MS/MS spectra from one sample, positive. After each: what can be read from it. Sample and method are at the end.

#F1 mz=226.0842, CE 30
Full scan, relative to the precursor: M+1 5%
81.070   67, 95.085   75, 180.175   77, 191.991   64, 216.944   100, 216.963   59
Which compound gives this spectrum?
Ion formula C9H17KNO3+; adduct and structure open. Another ion of the same compound would help confirm this. It comes off at 14.9 min.

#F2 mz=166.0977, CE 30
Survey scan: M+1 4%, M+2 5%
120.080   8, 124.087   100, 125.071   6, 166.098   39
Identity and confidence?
C8H12N3O+; most likely C8H11N3O as [M+H]+. No structure assigned. It comes off at 14.9 min.
Peaks: 166.098 C8H12N3O+ (precursor); 125.071 C6H9N2O+ (C2H3N lost); 124.087 C6H10N3+ (C2H2O lost)

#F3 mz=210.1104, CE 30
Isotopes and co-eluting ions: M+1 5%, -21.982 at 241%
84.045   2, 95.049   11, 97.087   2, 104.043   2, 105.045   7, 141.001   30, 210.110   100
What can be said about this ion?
Ion formula C9H17NNaO3+; adduct and structure open. Another ion of the same compound would help confirm this. It comes off at 14.9 min.

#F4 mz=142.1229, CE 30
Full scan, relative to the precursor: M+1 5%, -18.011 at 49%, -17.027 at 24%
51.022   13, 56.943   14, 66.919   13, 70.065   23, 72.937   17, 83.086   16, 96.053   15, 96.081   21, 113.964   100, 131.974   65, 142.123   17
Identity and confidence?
Ion formula C8H16NO+; adduct and structure open. May be an in-source fragment. Much of the strong signal is not assigned to this ion. It comes off at 14.9 min.

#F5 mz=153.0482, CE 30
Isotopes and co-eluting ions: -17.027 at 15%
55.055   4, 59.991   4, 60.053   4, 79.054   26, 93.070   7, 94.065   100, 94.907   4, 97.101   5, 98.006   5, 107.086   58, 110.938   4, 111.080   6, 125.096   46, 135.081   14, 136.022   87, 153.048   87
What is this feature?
Likely 1-Phenyl-2-thiourea, NC(=S)Nc1ccccc1 or a close isomer (C7H8N2S, [M+H]+). Class: Benzene and substituted derivatives. It comes off at 14.9 min.
Ranked candidates for C7H8N2S [M+H]+: 1-Phenyl-2-thiourea, NC(=S)Nc1ccccc1: 47%; other: 53%
Peaks: 153.048 C7H9N2S+ (precursor); 136.022 C7H6NS+ (NH3 lost); 98.006 C4H4NS+ (C3H5N lost); 94.065 C6H8N+ (CHNS lost); 93.070 C7H9+ (N2S lost); 79.054 C6H7+ (CH2N2S lost); 59.991 CH2NS+ (C6H7N lost); 55.055 C4H7+ (C3H2N2S lost)

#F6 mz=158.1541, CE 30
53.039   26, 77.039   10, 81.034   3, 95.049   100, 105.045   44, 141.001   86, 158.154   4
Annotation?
Ion formula probably C9H20NO+. The call may need more than this one scan. Much of the strong signal is not assigned to this ion. The spectrum may be mixed. It comes off at 14.9 min.

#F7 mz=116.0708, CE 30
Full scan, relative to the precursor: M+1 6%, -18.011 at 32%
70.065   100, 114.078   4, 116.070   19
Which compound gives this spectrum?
Likely Proline, O=C(O)C1CCCN1 (C5H9NO2, [M+H]+). Class: Carboxylic acids and derivatives. A better scan would help confirm this. It comes off at 14.9 min.
Ranked candidates for C5H9NO2 [M+H]+: Proline, O=C(O)C1CCCN1: 86%; other: 14%
Peaks: 116.070 C5H10NO2+ (precursor); 70.065 C4H8N+ pyrrolinium (proline/pyrrolidine immonium)

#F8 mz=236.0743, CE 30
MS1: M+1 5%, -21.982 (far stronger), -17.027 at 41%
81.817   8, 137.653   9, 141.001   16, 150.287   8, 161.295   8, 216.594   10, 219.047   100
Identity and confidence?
Best structure, with high confidence: Diphenylsulfone, O=S(=O)(c1ccccc1)c1ccccc1 (C12H10O2S, [M+NH4]+). Class: Benzene and substituted derivatives. It comes off at 15.0 min.
Ranked candidates for C12H10O2S [M+NH4]+: Diphenylsulfone, O=S(=O)(c1ccccc1)c1ccccc1: 95%; other: 5%
Peaks: 219.047 C12H11O2S+ (NH3 lost); 141.001 C6H5O2S+ (piece *S(=O)(=O)c1ccccc1)

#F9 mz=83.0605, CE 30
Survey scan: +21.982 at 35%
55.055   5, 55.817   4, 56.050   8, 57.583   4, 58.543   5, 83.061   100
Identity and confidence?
C4H7N2+; most likely C4H6N2 as [M+H]+. No structure assigned. It comes off at 15.0 min.

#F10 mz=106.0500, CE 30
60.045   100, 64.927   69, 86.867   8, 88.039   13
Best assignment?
[M+H]+ of C3H7NO3; best candidate, uncertain: SERINE, NC(CO)C(=O)O. Class: Carboxylic acids and derivatives. It comes off at 15.0 min.
Ranked candidates for C3H7NO3 [M+H]+: SERINE, NC(CO)C(=O)O: 61%; other: 39%
Peaks: 88.039 C3H6NO2+ (H2O lost); 60.045 C2H6NO+ (CH2O2 lost)

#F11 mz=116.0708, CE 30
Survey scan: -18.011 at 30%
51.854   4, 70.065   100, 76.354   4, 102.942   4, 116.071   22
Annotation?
C5H10NO2+; most likely C5H9NO2 as [M+H]+. No structure assigned. Class: Carboxylic acids and derivatives. A better scan would help confirm this. It comes off at 15.0 min.
Ranked candidates for C5H9NO2 [M+H]+: Proline, O=C(O)C1CCCN1: 32%; other: 68%
Peaks: 116.071 C5H10NO2+ (precursor); 70.065 C4H8N+ (CH2O2 lost)

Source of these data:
Organism or sample type: Arabidopsis thaliana
Instrument: Thermo Q Exactive HF hybrid Orbitrap
Method: HILIC amide, positive mode
Material: plant tissue
Title: Arabidopsis Nit1 knockout metabolomics
Accession: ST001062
